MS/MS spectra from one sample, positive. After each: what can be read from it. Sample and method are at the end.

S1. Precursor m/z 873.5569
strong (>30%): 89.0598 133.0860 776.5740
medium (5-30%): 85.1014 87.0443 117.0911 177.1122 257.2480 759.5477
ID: By mass alone: 133.0860 C6H13O3+, 117.0911 C6H13O2+, 89.0598 C4H9O2+, 87.0443 C4H7O2+, 85.1014 C6H13+. Eluted at 619 s.

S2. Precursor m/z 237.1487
strong (>30%): 81.0701 [C6H9+ (C8H12O3 lost)] 93.0700 [C7H9+ (C7H12O3 lost)] 95.0856 [C7H11+ (C7H10O3 lost)] 105.0699 [C8H9+ (C6H12O3 lost)] 107.0856 [C8H11+ (C6H10O3 lost)] 109.1012 [C8H13+ (C6H8O3 lost)] 119.0856 [C9H11+ (C5H10O3 lost)] 121.1012 [C9H13+ (C5H8O3 lost)] 135.1169 [C10H15+ (C4H6O3 lost)] 145.1014 [C11H13+ (C3H8O3 lost)] 159.1171 [C12H15+ (C2H6O3 lost)] 161.1328 [C12H17+ (C2H4O3 lost)] 201.1639 219.1743 237.1489 [C14H21O3+ precursor]
medium (5-30%): 133.1013 [C10H13+ (C4H8O3 lost)] 153.0911 [C9H13O2+ (C5H8O lost)] 173.1325 [C13H17+ (CH2O2 + H2O lost)] 177.1275 [C12H17O+ (C2H4O2 lost)] 179.1431 [C12H19O+ (C2H2O2 lost)] 181.1222 [C11H17O2+ (C3H4O lost)] 219.1385 [C14H19O2+ (H2O lost)]
ID: Likely formula C14H20O3 ([M+H]+, ion C14H21O3+). Eluted at 604 s.

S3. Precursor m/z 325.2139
strong (>30%): 131.1068 [C7H15O2+ (C8H19O3P lost)] 209.1171 213.0889 [C7H18O5P+ (C8H16 lost)] 237.1115 251.1438 325.2172 [C15H34O5P+ precursor]
medium (5-30%): 81.0701 [C6H9+] 82.9894 [H4O3P+] 83.0857 [C6H11+] 93.0699 [C7H9+] 95.0856 [C7H11+] 107.0856 [C8H11+] 109.1013 [C8H13+] 119.0857 [C9H11+] 121.1012 [C9H13+] 123.1169 [C9H15+] 133.1015 [C10H13+ (C5H21O5P lost)] 137.0961 [C9H13O+ (C6H21O4P lost)] 145.1013 [C11H13+ (C4H21O5P lost)] 159.1170 [C12H15+ (C3H19O5P lost)] 165.1274 [C11H17O+ (C4H17O4P lost)] 307.1707
ID: Tentative composition C15H34O5P+. A better scan would help confirm this. Eluted at 610 s.

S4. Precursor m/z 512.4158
strong (>30%): 89.0598 [C4H9O2+] 133.0860 [C6H13O3+]
medium (5-30%): 85.1013 [C6H13+] 177.1124 [C8H17O4+] 257.2479 [C16H33O2+] 327.2015 [C14H31O8+ (C12H27N lost)] 495.3898 [C26H55O8+ (NH3 lost)]
weak (<5%): 97.1013 [C7H13+] 117.0911 [C6H13O2+] 301.2741
ID: [M+NH4]+ of C26H54O8; probably Dodecylheptaglycol, CCCCCCCCCCCCOCCOCCOCCOCCOCCOCCOCCO or a near isomer. Eluted at 605 s.
Chance of each structure for C26H54O8 [M+NH4]+: Dodecylheptaglycol, CCCCCCCCCCCCOCCOCCOCCOCCOCCOCCOCCO, p=70% | something else, p=30%

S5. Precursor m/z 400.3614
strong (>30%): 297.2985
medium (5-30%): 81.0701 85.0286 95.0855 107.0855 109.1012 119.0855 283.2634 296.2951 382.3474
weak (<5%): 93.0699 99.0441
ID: By mass alone: 119.0855 C9H11+, 109.1012 C8H13+, 107.0855 C8H11+, 95.0855 C7H11+, 85.0286 C4H5O2+, 81.0701 C6H9+. Eluted at 613 s.

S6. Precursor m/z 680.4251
strong (>30%): 89.0598 [C4H9O2+] 133.0860 [C6H13O3+]
medium (5-30%): 85.1014 [C6H13+] 87.0442 [C4H7O2+] 117.0911 [C6H13O2+] 177.1124 [C8H17O4+] 257.2478 [C16H33O2+] 301.2741 [C18H37O3+] 583.4421 [C30H63O10+ (H3NO3S lost)] 600.4687
weak (<5%): 415.2547 [C18H39O10+]
ID: Tentatively CCCCCCCCCCCCOCCOCCOCCOCCOCCOCCOCCOCCOCCOS(=O)(=O)O or a related isomer (C30H62O13S, [M+NH4]+). Likely class: Organic sulfuric acids and derivatives. Eluted at 610 s.
Chance of each structure for C30H62O13S [M+NH4]+: CCCCCCCCCCCCOCCOCCOCCOCCOCCOCCOCCOCCOCCOS(=O)(=O)O, p=54% | something else, p=46%

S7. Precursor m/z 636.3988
strong (>30%): 89.0598 [C4H9O2+] 133.0860 [C6H13O3+] 539.4157 [C28H59O9+ (H3NO3S lost)]
medium (5-30%): 85.1013 [C6H13+] 117.0911 [C6H13O2+] 177.1123 [C8H17O4+] 257.2478 [C16H33O2+] 301.2740 [C18H37O3+] 371.2281 [C16H35O9+] 556.4425
weak (<5%): 87.0442 [C4H7O2+] 97.1012 [C7H13+]
ID: [M+NH4]+ of C28H58O12S; probably CCCCCCCCCCCCOCCOCCOCCOCCOCCOCCOCCOCCOS(=O)(=O)O or a near isomer. Likely class: Organic sulfuric acids and derivatives. Eluted at 606 s.
Chance of each structure for C28H58O12S [M+NH4]+: CCCCCCCCCCCCOCCOCCOCCOCCOCCOCCOCCOCCOS(=O)(=O)O, p=72% | something else, p=28%

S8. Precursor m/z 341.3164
strong (>30%): 279.2322 296.2588 [C18H34NO2+ (C2H7N lost)]
medium (5-30%): 81.0701 [C6H9+] 83.0857 [C6H11+] 93.0700 [C7H9+] 95.0856 [C7H11+] 107.0857 [C8H11+] 109.1013 [C8H13+] 121.1012 [C9H13+] 123.1169 [C9H15+] 135.1169 [C10H15+] 137.1325 [C10H17+] 141.1274 [C9H17O+] 149.1326 [C11H17+ (C9H24N2O2 lost)] 153.1275 [C10H17O+ (C10H24N2O lost)] 170.1177 [C9H16NO2+ (C11H25N lost)] 183.1384 [C11H19O2+ (C9H22N2 lost)] 233.2265 [C17H29+ (C3H12N2O2 lost)] 243.2111 251.2371 [C17H31O+ (C3H10N2O lost)] 261.2215 323.2003
ID: Tentative composition C20H41N2O2+. Another ion of the same compound would help confirm this. Eluted at 621 s.

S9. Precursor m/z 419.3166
strong (>30%): 89.0599 133.0860
medium (5-30%): 80.0545 81.0702 [C6H9+] 85.1013 [C6H13+] 87.0442 [C4H7O2+] 93.0702 [C7H9+] 95.0856 [C7H11+] 102.0677 107.0856 [C8H11+] 109.1013 [C8H13+] 115.0755 [C6H11O2+] 119.0855 [C9H11+] 121.1014 [C9H13+] 123.0804 [C8H11O+] 129.0179 [C5H5O4+] 133.1010 [C10H13+] 145.1015 [C11H13+] 147.1169 [C11H15+] 149.0235 [C8H5O3+] 177.1122 211.2068 [C14H27O+]
ID: Tentative composition C26H43O4+. Eluted at 625 s.

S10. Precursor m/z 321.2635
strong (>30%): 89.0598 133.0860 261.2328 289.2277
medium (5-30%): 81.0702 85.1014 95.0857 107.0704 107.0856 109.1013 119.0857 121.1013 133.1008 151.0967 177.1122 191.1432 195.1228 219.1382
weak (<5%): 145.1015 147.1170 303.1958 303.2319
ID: By mass alone: 151.0967 C6H15O4+, 133.0860 C6H13O3+, 121.1013 C9H13+, 119.0857 C9H11+, 109.1013 C8H13+, 107.0856 C8H11+, 107.0704 C4H11O3+, 95.0857 C7H11+, 89.0598 C4H9O2+, 85.1014 C6H13+, 81.0702 C6H9+. Eluted at 608 s.

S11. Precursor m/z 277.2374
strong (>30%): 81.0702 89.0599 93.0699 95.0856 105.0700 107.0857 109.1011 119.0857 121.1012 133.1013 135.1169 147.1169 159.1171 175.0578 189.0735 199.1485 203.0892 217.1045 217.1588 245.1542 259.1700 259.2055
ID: Likely formula C15H32O4 ([M+H]+, ion C15H33O4+). Eluted at 609 s.

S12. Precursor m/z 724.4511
strong (>30%): 89.0598 [C4H9O2+] 133.0860 [C6H13O3+]
medium (5-30%): 85.1013 [C6H13+] 87.0442 [C4H7O2+] 117.0911 [C6H13O2+] 177.1123 [C8H17O4+] 257.2480 [C16H33O2+] 301.2740 [C18H37O3+] 627.4689 [C32H67O11+ (H3NO3S lost)] 644.4956
ID: Tentatively CCCCCCCCCCCCOCCOCCOCCOCCOCCOCCOCCOCCOCCOCCOS(=O)(=O)O or a related isomer (C32H66O14S, [M+NH4]+). Eluted at 614 s.
Chance of each structure for C32H66O14S [M+NH4]+: CCCCCCCCCCCCOCCOCCOCCOCCOCCOCCOCCOCCOCCOCCOS(=O)(=O)O, p=66% | something else, p=34%

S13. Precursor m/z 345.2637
strong (>30%): 81.0700 [C6H9+] 85.1013 [C6H13+] 95.0855 [C7H11+] 113.0961 [C7H13O+] 121.1012 [C9H13+] 139.1118 [C9H15O+] 147.1169 [C11H15+ (C8H22O5 lost)] 165.1275 [C11H17O+ (C8H20O4 lost)] 277.2164 [C18H29O2+ (CH8O3 lost)] 295.2270 [C18H31O3+ (CH6O2 lost)] 309.2426 [C19H33O3+ (2 H2O lost)]
medium (5-30%): 79.0544 [C6H7+] 93.0699 [C7H9+] 107.0856 [C8H11+] 149.0962 [C10H13O+ (C9H24O4 lost)] 155.1067 [C9H15O2+ (C10H22O3 lost)] 167.1067 [C10H15O2+ (C9H22O3 lost)] 183.1380 [C11H19O2+ (C8H18O3 lost)] 185.1174 [C10H17O3+ (C9H20O2 lost)] 193.1223 217.1435 [C11H21O4+ (C8H16O lost)] 259.2058 [C18H27O+ (CH10O4 lost)]
ID: Tentatively the lipid FA 18:1;O3 methyl ester (C19H36O5, [M+H]+). Eluted at 609 s.

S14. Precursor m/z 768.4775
strong (>30%): 89.0598 [C4H9O2+] 133.0860 [C6H13O3+]
medium (5-30%): 85.1013 [C6H13+] 87.0442 [C4H7O2+] 117.0911 [C6H13O2+] 177.1124 [C8H17O4+] 257.2473 [C16H33O2+] 671.4949 [C34H71O12+ (H3NO3S lost)] 688.5213
weak (<5%): 97.1012 [C7H13+]
ID: Likely formula C34H70O15S ([M+NH4]+, ion C34H74NO15S+). Eluted at 618 s.
Chance of each structure for C34H70O15S [M+NH4]+: CCCCCCCCCCCCOCCOCCOCCOCCOCCOCCOCCOCCOCCOCCOCCOS(=O)(=O)O, p=47% | something else, p=53%

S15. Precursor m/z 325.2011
strong (>30%): 131.1068 [C7H15O2+ (C11H14O3 lost)] 209.1173 [C12H17O3+ (C6H12O2 lost)] 213.0889 237.1122 [C13H17O4+ (C5H12O lost)]
medium (5-30%): 81.0701 [C6H9+] 82.9894 95.0856 [C7H11+] 123.0206 269.1383 [C14H21O5+ (C4H8 lost)]
weak (<5%): 121.1011 [C9H13+] 276.1680 293.1747 [C17H25O4+ (CH4O lost)]
ID: Likely formula C18H28O5 ([M+H]+, ion C18H29O5+). Eluted at 613 s.

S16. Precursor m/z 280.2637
strong (>30%): 81.0701 [C6H9+ (C12H25NO lost)] 83.0857 [C6H11+ (C12H23NO lost)] 95.0856 [C7H11+ (C11H23NO lost)] 97.1013 [C7H13+ (C11H21NO lost)] 109.1013 [C8H13+ (C10H21NO lost)] 121.1013 [C9H13+ (C9H21NO lost)] 123.1168 [C9H15+ (C9H19NO lost)] 133.1013 [C10H13+ (C8H21NO lost)] 147.1168 [C11H15+ (C7H19NO lost)] 149.0235 150.0269 245.2265 [C18H29+ (H2O + NH3 lost)] 263.2371 [C18H31O+ (NH3 lost)] 280.2633 [C18H34NO+ precursor]
medium (5-30%): 93.0700 [C7H9+ (C11H25NO lost)] 107.0856 [C8H11+ (C10H23NO lost)] 119.0855 [C9H11+ (C9H23NO lost)] 135.1168 [C10H15+ (C8H19NO lost)] 149.1325 [C11H17+ (C7H17NO lost)] 161.1328 175.1484 220.1417
ID: Tentatively the lipid FA 18:2 amide (C18H33NO, [M+H]+). Eluted at 613 s.

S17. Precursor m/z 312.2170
strong (>30%): 81.0700 [C6H9+] 83.0857 [C6H11+] 88.0757 93.0698 [C7H9+] 95.0857 [C7H11+] 97.1012 [C7H13+] 107.0858 [C8H11+] 109.1014 [C8H13+] 121.1014 [C9H13+ (C8H17NO4 lost)] 123.1169 [C9H15+ (C8H15NO4 lost)] 133.1014 [C10H13+ (C7H17NO4 lost)] 170.1179 [C9H16NO2+ (C8H14O2 lost)] 245.1543 [C16H21O2+ (CH9NO2 lost)] 263.1650 [C16H23O3+ (CH7NO lost)] 277.1802 [C17H25O3+ (H2O + NH3 lost)] 277.2164 295.2267
medium (5-30%): 111.0806 [C7H11O+] 119.0857 [C9H11+ (C8H19NO4 lost)] 259.2058 271.1155 295.1908 [C17H27O4+ (NH3 lost)]
ID: The ion is C17H30NO4+. Eluted at 607 s.

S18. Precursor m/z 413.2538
strong (>30%): 81.0701 [C6H9+] 95.0856 [C7H11+] 107.0856 [C8H11+] 115.0755 [C6H11O2+] 323.1857 [C18H27O5+ (C4H10O2 lost)] 377.2334 [C22H33O5+ (2 H2O lost)]
medium (5-30%): 93.0700 [C7H9+] 105.0700 [C8H9+] 109.1011 [C8H13+] 119.0857 [C9H11+] 121.1012 [C9H13+] 123.0806 [C8H11O+] 133.1013 [C10H13+] 135.0806 [C9H11O+] 143.0857 [C11H11+] 145.1016 [C11H13+] 159.1168 [C12H15+] 173.1327 [C13H17+] 203.1069 [C13H15O2+] 231.1017 263.1278 359.2231 [C22H31O4+ (3 H2O lost)]
ID: Likely formula C22H36O7 ([M+H]+, ion C22H37O7+). Eluted at 617 s.

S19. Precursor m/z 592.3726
strong (>30%): 89.0598 [C4H9O2+] 133.0860 [C6H13O3+] 495.3896 [C26H55O8+ (H3NO3S lost)]
medium (5-30%): 85.1013 [C6H13+] 117.0910 [C6H13O2+] 177.1122 [C8H17O4+] 257.2477 [C16H33O2+] 301.2739 [C18H37O3+] 327.2016 [C14H31O8+] 512.4160
weak (<5%): 97.1013 [C7H13+]
ID: Tentatively CCCCCCCCCCCCOCCOCCOCCOCCOCCOCCOCCOS(=O)(=O)O or a related isomer (C26H54O11S, [M+NH4]+). Eluted at 605 s.
Chance of each structure for C26H54O11S [M+NH4]+: CCCCCCCCCCCCOCCOCCOCCOCCOCCOCCOCCOS(=O)(=O)O, p=57% | something else, p=43%

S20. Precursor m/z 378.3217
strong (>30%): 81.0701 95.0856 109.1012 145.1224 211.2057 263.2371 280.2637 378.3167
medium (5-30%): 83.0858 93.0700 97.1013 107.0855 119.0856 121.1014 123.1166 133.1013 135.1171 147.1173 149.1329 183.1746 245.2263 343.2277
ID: Ranked ion formulas (unconfirmed): C20H44NO5+ (89% of fragment height). If C20H44NO5+: fragment formulas: 280.2637 C18H34NO+, 263.2371 C18H31O+, 245.2263 C18H29+, 183.1746 C12H23O+, 149.1329 C11H17+, 147.1173 C11H15+, 145.1224 C8H17O2+, 135.1171 C10H15+, 133.1013 C10H13+, 123.1166 C9H15+, 121.1014 C9H13+, 119.0856 C9H11+, 109.1012 C8H13+, 107.0855 C8H11+, 97.1013 C7H13+, 95.0856 C7H11+, 93.0700 C7H9+, 83.0858 C6H11+, 81.0701 C6H9+. Eluted at 625 s.

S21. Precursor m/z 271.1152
strong (>30%): 254.1125 271.1151 [C11H20NaO6+ precursor]
medium (5-30%): 211.0576 [C8H12NaO5+ (C3H8O lost)] 211.1482 212.0656 225.0734 [C9H14NaO5+ (C2H6O lost)] 225.1639 229.1589 235.1487 239.1072 253.1589
weak (<5%): 95.0856 [C7H11+ (C4H9NaO6 lost)] 169.1013 197.1327 213.1276
ID: Tentative composition C11H20NaO6+. This spectrum alone may not be enough to confirm it. Eluted at 614 s.

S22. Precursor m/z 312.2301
strong (>30%): 98.9842 [H4O4P+]
medium (5-30%): 155.0469 [C4H12O4P+ (C10H23N lost)] 211.1095 [C8H20O4P+ (C6H15N lost)] 267.1722 [C12H28O4P+ (C2H7N lost)]
ID: Likely formula C14H31O4P ([M+NH4]+, ion C14H35NO4P+). Eluted at 619 s.
Chance of each structure for C14H31O4P [M+NH4]+: dibutyl hexyl phosphate, CCCCCCOP(=O)(OCCCC)OCCCC, p=11% | butyl ethyl octyl phosphate, CCCCCCCCOP(=O)(OCC)OCCCC, p=4% | something else, p=85%

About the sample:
Source given for the study: environmental samples
Instrument: Q Exactive
Study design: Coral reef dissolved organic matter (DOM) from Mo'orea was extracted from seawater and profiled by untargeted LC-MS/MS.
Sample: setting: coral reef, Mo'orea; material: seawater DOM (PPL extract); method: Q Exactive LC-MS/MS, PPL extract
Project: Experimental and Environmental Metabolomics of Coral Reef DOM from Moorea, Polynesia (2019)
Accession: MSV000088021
